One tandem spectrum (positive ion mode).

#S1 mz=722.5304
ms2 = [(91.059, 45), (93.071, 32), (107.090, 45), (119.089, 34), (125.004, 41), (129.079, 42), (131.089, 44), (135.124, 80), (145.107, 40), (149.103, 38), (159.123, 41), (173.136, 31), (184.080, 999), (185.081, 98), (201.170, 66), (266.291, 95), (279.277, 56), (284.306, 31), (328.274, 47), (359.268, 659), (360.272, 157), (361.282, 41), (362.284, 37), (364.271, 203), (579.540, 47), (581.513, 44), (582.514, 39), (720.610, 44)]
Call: A weak lead: PS O-32:0, C38H76NO9P, [M+H]+. Elutes at 11.8 min.
Annotated peaks: 184.080 = C5H14NO6+; 359.268 = C20H40O3P+; 364.271 = C18H38NO6+; 581.513 = C36H69O5+

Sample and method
Organism: Homo sapiens
Mass spectrometer: maXis
Material: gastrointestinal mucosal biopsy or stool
Method: organic extract, maXis
Data set: Human dataset
MassIVE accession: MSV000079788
